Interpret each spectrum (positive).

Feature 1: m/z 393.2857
376.2592 | 100.0 = C21H34N3O3+ loss of NH3;
302.1872 | 15.6 = C19H26O3+•;
292.2028 | 13.5 = C16H26N3O2+;
209.1286 | 8.2 = C11H17N2O2+;
70.0650 | 3.3;
116.0700 | 3.2
Tentatively CC(C)(C)C(=O)Nc1cc(NC(=O)C(C)(C)C)cc(NC(=O)C(C)(C)C)c1 (C21H33N3O3, [M+NH4]+). Class: Benzene and substituted derivatives. Observed at 608 s.
Possible structures for C21H33N3O3 [M+NH4]+ (probability): 0.64 CC(C)(C)C(=O)Nc1cc(NC(=O)C(C)(C)C)cc(NC(=O)C(C)(C)C)c1; 0.05 N-[3,5-bis(2-methylbutanoylamino)phenyl]-2-methylbutanamide, CCC(C)C(=O)Nc1cc(NC(=O)C(C)CC)cc(NC(=O)C(C)CC)c1; 0.31 other

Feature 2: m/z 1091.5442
1091.5449 | 100.0 = precursor;
450.2188 | 28.2;
278.1346 | 18.3 = C10H20N3O6+;
301.1510 | 14.2 = C12H21N4O5+;
303.1301 | 11.1 = C11H19N4O6+;
475.2151 | 10.8;
496.2654 | 9.7;
101.0709 | 9.2 = C4H9N2O+;
260.1237 | 9.1 = C10H18N3O5+;
388.1820 | 8.7;
478.2541 | 8.0;
340.2110 | 7.8;
409.2334 | 7.2 = C21H33N2O6+;
191.1031 | 6.9 = C7H15N2O4+;
216.0983 | 6.3 = C8H14N3O4+;
128.0709 | 6.1 = C6H10NO2+;
285.1193 | 6.0 = C11H17N4O5+;
242.1136 | 5.8 = C10H16N3O4+
C46H79N10O20+; most likely C46H78N10O20 as [M+H]+. No structure assigned. Class: Carboxylic acids and derivatives. Observed at 576 s.
Possible structures for C46H78N10O20 [M+H]+ (probability): 0.36 Aquachelin C, CCCCCCC=CCCCCCC(=O)NC(C(=O)NC(CO)C(=O)NC(CO)C(=O)NC(CCC(N)=O)C(=O)NC(CCCN(O)C(C)=O)C(=O)NC(CO)C(=O)NC(CCCN(O)C(C)=O)C(=O)O)C(O)C(=O)O; 0.64 other

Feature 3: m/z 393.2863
376.2597 | 100.0 = C21H34N3O3+ loss of NH3;
302.1864 | 15.0;
292.2026 | 13.8 = C16H26N3O2+;
209.1279 | 7.5 = C11H17N2O2+
Tentatively CC(C)(C)C(=O)Nc1cc(NC(=O)C(C)(C)C)cc(NC(=O)C(C)(C)C)c1 (C21H33N3O3, [M+NH4]+). Class: Benzene and substituted derivatives. Observed at 605 s.
Possible structures for C21H33N3O3 [M+NH4]+ (probability): 0.65 CC(C)(C)C(=O)Nc1cc(NC(=O)C(C)(C)C)cc(NC(=O)C(C)(C)C)c1; 0.05 N-[3,5-bis(2-methylbutanoylamino)phenyl]-2-methylbutanamide, CCC(C)C(=O)Nc1cc(NC(=O)C(C)CC)cc(NC(=O)C(C)CC)c1; 0.30 other

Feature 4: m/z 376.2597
376.2591 | 100.0 = precursor;
292.2016 | 15.4 = C16H26N3O2+ loss of C5H8O;
209.1292 | 15.1 = C11H17N2O2+;
126.0558 | 3.7 = C6H8NO2+
Tentatively CC(C)(C)C(=O)Nc1cc(NC(=O)C(C)(C)C)cc(NC(=O)C(C)(C)C)c1 (C21H33N3O3, [M+H]+). Observed at 588 s.
Possible structures for C21H33N3O3 [M+H]+ (probability): 0.55 CC(C)(C)C(=O)Nc1cc(NC(=O)C(C)(C)C)cc(NC(=O)C(C)(C)C)c1; 0.04 CC(C)CC(=O)Nc1cc(NC(=O)C(C)(C)C)cc(NC(=O)C(C)(C)C)c1; 0.41 other

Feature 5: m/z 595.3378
173.0927 | 100.0 = C7H13N2O3+;
325.2737 | 97.1 = C20H37O3+;
595.3348 | 72.5 = precursor;
127.0868 | 28.1 = C6H11N2O+;
95.0863 | 8.2 = C7H11+;
81.0701 | 6.5 = C6H9+;
109.1018 | 4.7 = C8H13+;
111.1168 | 3.4
C27H52N2O10P+; most likely C27H51N2O10P as [M+H]+. No structure assigned. Observed at 704 s.

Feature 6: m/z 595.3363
325.2737 | 100.0 = C20H37O3+;
173.0924 | 94.0 = C7H13N2O3+;
595.3341 | 69.8 = precursor;
127.0867 | 31.7 = C6H11N2O+;
95.0856 | 10.7 = C7H11+;
135.1172 | 6.6 = C10H15+;
83.0857 | 6.4 = C6H11+;
109.1020 | 5.4 = C8H13+
C27H52N2O10P+; most likely C27H51N2O10P as [M+H]+. No structure assigned. Observed at 706 s.

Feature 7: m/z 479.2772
311.2580 | 100.0 = C19H35O3+;
155.0107 | 43.9 = C3H8O5P+;
98.9842 | 31.0 = H4O4P+;
95.0852 | 11.8 = C7H11+;
83.0855 | 9.5 = C6H11+;
461.2655 | 7.4 = C23H42O7P+ loss of H2O;
121.1012 | 6.7 = C9H13+;
109.1007 | 6.0 = C8H13+;
229.0471 | 6.0 = C6H14O7P+;
69.0696 | 3.6
Probably PA 20:1, C23H43O8P, as [M+H]+. Observed at 664 s.

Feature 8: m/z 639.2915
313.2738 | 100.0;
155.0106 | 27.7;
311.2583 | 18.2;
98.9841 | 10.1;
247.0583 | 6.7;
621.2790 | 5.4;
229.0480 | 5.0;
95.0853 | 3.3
Candidate ion formulas, none certain: C30H49NaO11P+ 0.30. Observed at 641 s.

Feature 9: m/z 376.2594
376.2595 | 100.0 = precursor;
292.2023 | 23.5 = C16H26N3O2+ loss of C5H8O;
209.1287 | 21.5 = C11H17N2O2+;
302.1868 | 19.3 = C17H24N3O2+ loss of C4H10O;
275.1759 | 11.6 = C16H23N2O2+;
218.1295 | 10.4 = C12H16N3O+;
126.0552 | 4.1 = C6H8NO2+;
191.1184 | 2.0 = C11H15N2O+
Tentatively CC(C)(C)C(=O)Nc1cc(NC(=O)C(C)(C)C)cc(NC(=O)C(C)(C)C)c1 (C21H33N3O3, [M+H]+). Class: Benzene and substituted derivatives. Observed at 606 s.
Possible structures for C21H33N3O3 [M+H]+ (probability): 0.69 CC(C)(C)C(=O)Nc1cc(NC(=O)C(C)(C)C)cc(NC(=O)C(C)(C)C)c1; 0.31 other

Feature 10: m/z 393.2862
376.2596 | 100.0 = C21H34N3O3+ loss of NH3;
302.1866 | 16.1;
292.2028 | 12.8 = C16H26N3O2+;
209.1288 | 8.2 = C11H17N2O2+
Tentatively CC(C)(C)C(=O)Nc1cc(NC(=O)C(C)(C)C)cc(NC(=O)C(C)(C)C)c1 (C21H33N3O3, [M+NH4]+). Class: Benzene and substituted derivatives. Observed at 635 s.
Possible structures for C21H33N3O3 [M+NH4]+ (probability): 0.65 CC(C)(C)C(=O)Nc1cc(NC(=O)C(C)(C)C)cc(NC(=O)C(C)(C)C)c1; 0.05 N-[3,5-bis(2-methylbutanoylamino)phenyl]-2-methylbutanamide, CCC(C)C(=O)Nc1cc(NC(=O)C(C)CC)cc(NC(=O)C(C)CC)c1; 0.30 other

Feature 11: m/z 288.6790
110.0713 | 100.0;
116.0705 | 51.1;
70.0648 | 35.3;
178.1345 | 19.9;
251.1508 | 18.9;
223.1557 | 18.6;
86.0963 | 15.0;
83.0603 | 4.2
Fragments with one fitting formula: 86.0963 C5H12N+, 70.0648 C4H8N+. Possible markers: 86.0963 (leucine or isoleucine immonium), 70.0648 (proline immonium). Observed at 583 s.

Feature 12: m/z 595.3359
325.2737 | 100.0 = C20H37O3+;
173.0923 | 95.0 = C7H13N2O3+;
595.3336 | 72.0 = precursor;
127.0867 | 26.8 = C6H11N2O+;
95.0854 | 9.3 = C7H11+;
83.0860 | 6.2 = C6H11+;
110.0596 | 4.2 = C6H8NO+
C27H52N2O10P+; most likely C27H51N2O10P as [M+H]+. No structure assigned. Observed at 705 s.

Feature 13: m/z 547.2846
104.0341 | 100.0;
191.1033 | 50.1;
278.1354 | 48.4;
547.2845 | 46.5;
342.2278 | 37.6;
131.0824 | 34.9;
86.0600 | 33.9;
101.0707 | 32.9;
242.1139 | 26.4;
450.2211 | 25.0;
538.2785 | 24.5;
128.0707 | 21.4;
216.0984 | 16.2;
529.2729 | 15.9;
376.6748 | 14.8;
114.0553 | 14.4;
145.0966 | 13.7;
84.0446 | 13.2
Neutral losses: H2O to 529.2729. Fragments with one fitting formula: 128.0707 C6H10NO2+, 114.0553 C5H8NO2+, 104.0341 C3H6NO3+, 101.0707 C4H9N2O+, 86.0600 C4H8NO+, 84.0446 C4H6NO+. Observed at 614 s.

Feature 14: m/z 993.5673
325.2744 | 100.0 = C20H37O3+;
326.2776 | 21.1;
479.2769 | 20.3 = C23H44O8P+;
497.2875 | 13.8 = C23H46O9P+;
461.2666 | 7.0 = C23H42O7P+;
155.0108 | 5.9 = C3H8O5P+;
247.0584 | 3.5
Tentatively the lipid LPG 17:1 (C23H45O9P, [2M+H]+). Another ion of the same compound would help confirm this. Observed at 683 s.

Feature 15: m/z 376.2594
376.2593 | 100.0 = precursor;
292.2033 | 22.9 = C18H28O3+•;
209.1292 | 20.9 = C11H17N2O2+;
302.1877 | 17.3 = C19H26O3+•;
218.1297 | 10.5 = C12H16N3O+;
275.1764 | 9.1 = C16H23N2O2+;
70.0649 | 2.3 = C4H8N+
Tentatively CC(C)(C)C(=O)Nc1cc(NC(=O)C(C)(C)C)cc(NC(=O)C(C)(C)C)c1 (C21H33N3O3, [M+H]+). Class: Benzene and substituted derivatives. Observed at 591 s.
Possible structures for C21H33N3O3 [M+H]+ (probability): 0.68 CC(C)(C)C(=O)Nc1cc(NC(=O)C(C)(C)C)cc(NC(=O)C(C)(C)C)c1; 0.32 other

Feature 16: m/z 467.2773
313.2740 | 100.0 = C19H37O3+;
155.0106 | 57.9 = C3H8O5P+;
98.9843 | 31.2 = H4O4P+;
449.2656 | 14.9 = C22H42O7P+ loss of H2O;
85.1013 | 7.3 = C6H13+;
81.0698 | 4.2 = C6H9+
Best ion formula, uncertain: C22H44O8P+. Class: Glycerophospholipids. Observed at 686 s.

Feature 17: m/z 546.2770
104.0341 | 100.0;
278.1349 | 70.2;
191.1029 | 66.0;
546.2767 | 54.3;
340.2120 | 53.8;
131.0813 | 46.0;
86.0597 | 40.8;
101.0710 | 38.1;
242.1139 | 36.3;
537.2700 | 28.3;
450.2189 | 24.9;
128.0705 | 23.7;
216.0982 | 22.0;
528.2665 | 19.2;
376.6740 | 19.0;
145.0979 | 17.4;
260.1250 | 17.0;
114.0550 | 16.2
Neutral losses: H2O to 528.2665. Fragments with one fitting formula: 131.0813 C5H11N2O2+, 128.0705 C6H10NO2+, 114.0550 C5H8NO2+, 104.0341 C3H6NO3+, 101.0710 C4H9N2O+, 86.0597 C4H8NO+. Candidate ion formulas, none certain: C23H40N5O10+ 0.17. Observed at 576 s.

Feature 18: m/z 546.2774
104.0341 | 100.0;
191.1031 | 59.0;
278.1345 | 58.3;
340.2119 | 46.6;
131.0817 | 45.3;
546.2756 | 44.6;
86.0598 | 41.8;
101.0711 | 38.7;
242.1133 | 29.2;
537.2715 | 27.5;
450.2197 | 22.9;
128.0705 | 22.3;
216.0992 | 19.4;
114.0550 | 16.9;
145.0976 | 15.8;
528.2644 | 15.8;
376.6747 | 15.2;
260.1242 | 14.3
Fragments with one fitting formula: 145.0976 C6H13N2O2+, 131.0817 C5H11N2O2+, 128.0705 C6H10NO2+, 114.0550 C5H8NO2+, 104.0341 C3H6NO3+, 101.0711 C4H9N2O+, 86.0598 C4H8NO+. Candidate ion formulas, none certain: C23H40N5O10+ 0.42. Observed at 589 s.

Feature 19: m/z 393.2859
376.2595 | 100.0 = C21H34N3O3+ loss of NH3;
302.1866 | 15.8;
292.2025 | 13.2 = C16H26N3O2+;
209.1294 | 8.1 = C11H17N2O2+;
70.0649 | 3.4
Tentatively CC(C)(C)C(=O)Nc1cc(NC(=O)C(C)(C)C)cc(NC(=O)C(C)(C)C)c1 (C21H33N3O3, [M+NH4]+). Class: Benzene and substituted derivatives. Observed at 606 s.
Possible structures for C21H33N3O3 [M+NH4]+ (probability): 0.64 CC(C)(C)C(=O)Nc1cc(NC(=O)C(C)(C)C)cc(NC(=O)C(C)(C)C)c1; 0.05 N-[3,5-bis(2-methylbutanoylamino)phenyl]-2-methylbutanamide, CCC(C)C(=O)Nc1cc(NC(=O)C(C)CC)cc(NC(=O)C(C)CC)c1; 0.31 other

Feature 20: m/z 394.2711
376.2594 | 100.0 = C21H34N3O3+ loss of H2O;
302.1862 | 15.5;
292.2021 | 13.0 = C16H26N3O2+;
209.1289 | 7.0 = C11H17N2O2+;
394.2724 | 3.4 = precursor
C21H36N3O4+; most likely C21H35N3O4 as [M+H]+. No structure assigned. Observed at 633 s.
Possible structures for C21H35N3O4 [M+H]+ (probability): 0.10 CC(C)(C)C(=O)NCC1OC(Cc2cc(CN3CCCCC3)on2)CCC1O (in silico); 0.90 other

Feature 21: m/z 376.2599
376.2594 | 100.0 = precursor;
292.2020 | 17.6 = C16H26N3O2+ loss of C5H8O;
209.1285 | 15.5 = C11H17N2O2+;
125.0710 | 3.8 = C6H9N2O+
Tentatively CC(C)(C)C(=O)Nc1cc(NC(=O)C(C)(C)C)cc(NC(=O)C(C)(C)C)c1 (C21H33N3O3, [M+H]+). Observed at 590 s.
Possible structures for C21H33N3O3 [M+H]+ (probability): 0.55 CC(C)(C)C(=O)Nc1cc(NC(=O)C(C)(C)C)cc(NC(=O)C(C)(C)C)c1; 0.05 CC(C)CC(=O)Nc1cc(NC(=O)C(C)(C)C)cc(NC(=O)C(C)(C)C)c1; 0.40 other

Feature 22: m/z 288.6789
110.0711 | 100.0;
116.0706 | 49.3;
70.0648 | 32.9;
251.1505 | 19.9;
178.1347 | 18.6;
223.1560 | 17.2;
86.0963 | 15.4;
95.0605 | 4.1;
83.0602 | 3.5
Fragments with one fitting formula: 86.0963 C5H12N+, 70.0648 C4H8N+. Possible markers: 86.0963 (leucine or isoleucine immonium), 70.0648 (proline immonium). Observed at 584 s.

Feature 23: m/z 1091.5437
1091.5448 | 100.0 = precursor;
450.2194 | 27.7;
278.1351 | 18.4 = C10H20N3O6+;
301.1508 | 16.5 = C12H21N4O5+;
101.0707 | 11.7 = C4H9N2O+;
475.2149 | 11.1;
303.1303 | 11.0 = C11H19N4O6+;
260.1246 | 9.5 = C10H18N3O5+;
388.1838 | 8.8;
496.2659 | 8.8;
478.2548 | 8.0;
340.2121 | 7.9 = C18H30NO5+;
191.1032 | 7.7;
216.0981 | 7.2 = C8H14N3O4+;
285.1199 | 6.9 = C11H17N4O5+;
409.2330 | 6.9 = C21H33N2O6+;
432.2091 | 6.6;
242.1135 | 5.9 = C10H16N3O4+
C46H79N10O20+; most likely C46H78N10O20 as [M+H]+. No structure assigned. Class: Carboxylic acids and derivatives. Observed at 580 s.
Possible structures for C46H78N10O20 [M+H]+ (probability): 0.36 Aquachelin C, CCCCCCC=CCCCCCC(=O)NC(C(=O)NC(CO)C(=O)NC(CO)C(=O)NC(CCC(N)=O)C(=O)NC(CCCN(O)C(C)=O)C(=O)NC(CO)C(=O)NC(CCCN(O)C(C)=O)C(=O)O)C(O)C(=O)O; 0.64 other

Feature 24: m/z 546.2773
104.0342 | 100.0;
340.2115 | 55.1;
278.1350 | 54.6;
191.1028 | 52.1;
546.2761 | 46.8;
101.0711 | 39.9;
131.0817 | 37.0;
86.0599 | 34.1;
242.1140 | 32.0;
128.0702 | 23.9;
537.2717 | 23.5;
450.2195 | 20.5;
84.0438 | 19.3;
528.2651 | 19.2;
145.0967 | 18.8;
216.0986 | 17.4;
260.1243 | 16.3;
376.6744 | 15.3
Fragments with one fitting formula: 131.0817 C5H11N2O2+, 128.0702 C6H10NO2+, 104.0342 C3H6NO3+, 101.0711 C4H9N2O+, 86.0599 C4H8NO+. Candidate ion formulas, none certain: C23H40N5O10+ 0.30. Observed at 574 s.

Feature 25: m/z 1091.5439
1091.5439 | 100.0 = precursor;
450.2194 | 37.8;
278.1349 | 22.2 = C10H20N3O6+;
301.1504 | 19.6;
475.2140 | 14.9;
303.1299 | 13.1;
388.1825 | 12.8;
101.0708 | 12.5 = C4H9N2O+;
496.2643 | 12.2;
260.1242 | 12.1 = C10H18N3O5+;
478.2542 | 11.5;
409.2324 | 9.8;
340.2116 | 9.1 = C18H30NO5+;
242.1137 | 8.6 = C10H16N3O4+;
285.1203 | 8.5;
432.2088 | 8.2;
216.0977 | 8.1 = C8H14N3O4+;
191.1026 | 8.1 = C7H15N2O4+
C46H79N10O20+; most likely C46H78N10O20 as [M+H]+. No structure assigned. Class: Carboxylic acids and derivatives. Observed at 577 s.
Possible structures for C46H78N10O20 [M+H]+ (probability): 0.36 Aquachelin C, CCCCCCC=CCCCCCC(=O)NC(C(=O)NC(CO)C(=O)NC(CO)C(=O)NC(CCC(N)=O)C(=O)NC(CCCN(O)C(C)=O)C(=O)NC(CO)C(=O)NC(CCCN(O)C(C)=O)C(=O)O)C(O)C(=O)O; 0.64 other

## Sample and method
Sample origin: Halomonas
Mass spectrometer: impact II
Extract: Wet
Medium: agar
Strain: Cn-5-12
Title: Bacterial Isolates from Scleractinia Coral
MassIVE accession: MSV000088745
